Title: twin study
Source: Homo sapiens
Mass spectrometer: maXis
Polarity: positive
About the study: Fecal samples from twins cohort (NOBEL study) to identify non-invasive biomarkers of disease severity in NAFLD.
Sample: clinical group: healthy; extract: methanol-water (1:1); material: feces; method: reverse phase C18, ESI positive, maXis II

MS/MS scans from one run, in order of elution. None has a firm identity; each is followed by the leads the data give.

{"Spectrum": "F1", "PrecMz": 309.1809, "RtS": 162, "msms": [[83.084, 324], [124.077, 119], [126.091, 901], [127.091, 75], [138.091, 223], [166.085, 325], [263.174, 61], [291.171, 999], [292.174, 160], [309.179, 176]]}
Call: Likely formula C16H24N2O4 ([M+H]+, ion C16H25N2O4+). A better scan would help confirm this.

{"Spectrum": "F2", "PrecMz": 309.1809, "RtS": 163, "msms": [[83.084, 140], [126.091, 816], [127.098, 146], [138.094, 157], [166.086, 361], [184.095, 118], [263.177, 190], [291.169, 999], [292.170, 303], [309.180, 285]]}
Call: Assigned ions: 291.169 C16H23N2O3+, 184.095 C9H14NO3+, 166.086 C9H12NO2+, 126.091 C7H12NO+, 83.084 C6H11+. Likely formula C16H24N2O4 ([M+H]+, ion C16H25N2O4+).

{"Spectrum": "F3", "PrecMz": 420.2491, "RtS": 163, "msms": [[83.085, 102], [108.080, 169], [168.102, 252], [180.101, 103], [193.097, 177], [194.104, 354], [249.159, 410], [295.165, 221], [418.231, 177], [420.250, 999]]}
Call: Fragments with one fitting formula: 108.080 C7H10N+, 83.085 C6H11+.

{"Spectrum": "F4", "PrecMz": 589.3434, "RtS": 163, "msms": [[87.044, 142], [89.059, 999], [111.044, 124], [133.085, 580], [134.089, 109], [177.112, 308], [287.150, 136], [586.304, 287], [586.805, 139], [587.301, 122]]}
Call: Fragments with one fitting formula: 111.044 C6H7O2+, 87.044 C4H7O2+.

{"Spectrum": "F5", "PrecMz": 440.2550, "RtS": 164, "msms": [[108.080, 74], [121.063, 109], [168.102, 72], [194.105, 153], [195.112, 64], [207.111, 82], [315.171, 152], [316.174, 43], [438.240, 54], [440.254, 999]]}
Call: Fragments with one fitting formula: 108.080 C7H10N+.

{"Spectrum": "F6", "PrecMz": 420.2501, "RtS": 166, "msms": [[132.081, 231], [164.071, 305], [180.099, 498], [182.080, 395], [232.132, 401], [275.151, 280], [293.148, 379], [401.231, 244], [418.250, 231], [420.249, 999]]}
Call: Ion formula probably C22H34N3O5+. A better scan would help confirm this.

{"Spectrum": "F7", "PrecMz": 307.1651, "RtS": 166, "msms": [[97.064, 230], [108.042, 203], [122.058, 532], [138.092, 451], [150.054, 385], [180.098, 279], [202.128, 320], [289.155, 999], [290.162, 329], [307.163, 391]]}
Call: Ion formula probably C16H23N2O4+. A better scan would help confirm this.

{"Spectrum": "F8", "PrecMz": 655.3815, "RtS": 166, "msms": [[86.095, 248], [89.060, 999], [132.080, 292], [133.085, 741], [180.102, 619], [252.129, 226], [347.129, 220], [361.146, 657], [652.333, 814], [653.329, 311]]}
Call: Fragments with one fitting formula: 133.085 C6H13O3+, 132.080 C9H10N+, 89.060 C4H9O2+. Commonly read as 133.085 (polyethylene glycol unit), 89.060 (polyethylene glycol unit), though other structures fit.

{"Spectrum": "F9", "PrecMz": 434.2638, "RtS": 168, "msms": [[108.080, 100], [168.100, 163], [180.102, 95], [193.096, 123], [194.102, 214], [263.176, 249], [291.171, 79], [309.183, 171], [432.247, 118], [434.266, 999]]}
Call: Fragments with one fitting formula: 108.080 C7H10N+.

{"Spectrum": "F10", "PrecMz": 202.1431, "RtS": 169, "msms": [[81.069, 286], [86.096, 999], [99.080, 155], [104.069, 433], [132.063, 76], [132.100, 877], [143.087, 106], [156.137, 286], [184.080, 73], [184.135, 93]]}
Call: Likely formula C10H19NO3 ([M+H]+, ion C10H20NO3+). Class: Carboxylic acids and derivatives. A better scan would help confirm this.

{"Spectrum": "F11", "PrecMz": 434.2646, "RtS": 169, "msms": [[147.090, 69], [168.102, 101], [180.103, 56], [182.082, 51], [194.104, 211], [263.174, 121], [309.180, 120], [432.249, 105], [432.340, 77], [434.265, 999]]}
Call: No annotation.

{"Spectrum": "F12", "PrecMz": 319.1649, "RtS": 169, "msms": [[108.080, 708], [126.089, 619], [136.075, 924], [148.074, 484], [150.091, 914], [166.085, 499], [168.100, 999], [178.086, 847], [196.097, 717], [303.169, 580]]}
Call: Fragment formulas: 168.100 C9H14NO2+, 136.075 C8H10NO+. Ion formula probably C17H23N2O4+.

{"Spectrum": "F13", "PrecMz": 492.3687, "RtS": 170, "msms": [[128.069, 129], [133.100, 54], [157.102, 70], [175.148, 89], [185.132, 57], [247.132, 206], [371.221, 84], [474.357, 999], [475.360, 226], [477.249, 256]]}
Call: Main product ions: 247.132 C15H19O3+, 128.069 C6H10NO2+. Ion formula C29H50NO5+; adduct and structure open.

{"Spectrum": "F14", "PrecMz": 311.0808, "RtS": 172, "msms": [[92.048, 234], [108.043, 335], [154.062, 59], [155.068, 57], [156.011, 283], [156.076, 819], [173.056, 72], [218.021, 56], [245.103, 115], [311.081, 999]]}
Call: Fragments with one fitting formula: 156.076 C6H10N3O2+.

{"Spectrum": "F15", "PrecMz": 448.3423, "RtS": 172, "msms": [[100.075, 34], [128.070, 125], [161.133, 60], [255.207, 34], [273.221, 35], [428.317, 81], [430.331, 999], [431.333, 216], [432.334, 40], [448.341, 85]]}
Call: Ion formula C27H46NO4+; adduct and structure open. A better scan would help confirm this.
